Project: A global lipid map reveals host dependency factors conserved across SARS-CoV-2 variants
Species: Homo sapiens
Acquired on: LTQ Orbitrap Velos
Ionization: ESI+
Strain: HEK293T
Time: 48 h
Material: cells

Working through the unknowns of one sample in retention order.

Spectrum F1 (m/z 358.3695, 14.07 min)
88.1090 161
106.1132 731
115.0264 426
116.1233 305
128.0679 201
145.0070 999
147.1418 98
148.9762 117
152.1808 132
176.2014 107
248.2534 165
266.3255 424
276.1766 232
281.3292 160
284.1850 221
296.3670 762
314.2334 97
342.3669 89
Best ion formula, uncertain: C22H48NO2+. Much of the strong signal is not assigned to this ion.

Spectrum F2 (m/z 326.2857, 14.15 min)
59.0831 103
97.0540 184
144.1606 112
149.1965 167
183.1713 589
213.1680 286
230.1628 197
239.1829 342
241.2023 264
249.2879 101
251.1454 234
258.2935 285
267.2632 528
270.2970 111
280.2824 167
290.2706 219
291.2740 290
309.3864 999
Best ion formula, uncertain: C23H36N+. This scan alone may not settle the call. Much of the strong signal is not assigned to this ion.

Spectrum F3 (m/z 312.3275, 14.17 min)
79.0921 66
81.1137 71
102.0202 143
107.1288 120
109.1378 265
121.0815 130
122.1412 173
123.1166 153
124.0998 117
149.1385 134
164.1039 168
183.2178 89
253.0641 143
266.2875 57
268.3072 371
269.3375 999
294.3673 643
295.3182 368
Best ion formula, uncertain: C20H42NO+. This scan alone may not settle the call. Much of the strong signal is not assigned to this ion.

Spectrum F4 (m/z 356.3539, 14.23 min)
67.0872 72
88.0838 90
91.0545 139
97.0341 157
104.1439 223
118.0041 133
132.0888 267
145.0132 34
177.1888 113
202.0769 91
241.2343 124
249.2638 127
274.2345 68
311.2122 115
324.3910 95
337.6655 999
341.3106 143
Best ion formula, uncertain: C22H46NO2+. Much of the strong signal is not assigned to this ion.

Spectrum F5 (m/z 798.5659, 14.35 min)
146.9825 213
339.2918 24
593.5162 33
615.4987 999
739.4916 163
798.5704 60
Ion C42H82NNaO9P+, likely [M+Na]+ of C42H82NO9P; structure open.
Assigned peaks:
m/z 146.9825 C2H5NaO4P+
m/z 615.4987 C37H68NaO5+
m/z 739.4916 C39H73NaO9P+
m/z 798.5704 C42H82NNaO9P+ precursor

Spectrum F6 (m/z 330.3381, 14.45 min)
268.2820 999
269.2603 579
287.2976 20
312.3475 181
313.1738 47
Composition C20H44NO2+; not identified further. This scan alone may not settle the call. Much of the strong signal is not assigned to this ion.

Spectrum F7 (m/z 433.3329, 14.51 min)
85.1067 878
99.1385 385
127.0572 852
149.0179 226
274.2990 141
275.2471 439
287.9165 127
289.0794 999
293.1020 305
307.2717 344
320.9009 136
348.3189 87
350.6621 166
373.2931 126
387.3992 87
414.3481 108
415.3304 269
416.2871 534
Best ion formula, uncertain: C27H45O4+. Much of the strong signal is not assigned to this ion.

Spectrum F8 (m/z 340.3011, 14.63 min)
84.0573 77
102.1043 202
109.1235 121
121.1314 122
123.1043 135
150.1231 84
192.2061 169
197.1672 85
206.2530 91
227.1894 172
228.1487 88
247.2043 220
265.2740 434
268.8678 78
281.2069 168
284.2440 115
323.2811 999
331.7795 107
Composition C24H38N+; not identified further. This scan alone may not settle the call. Much of the strong signal is not assigned to this ion.
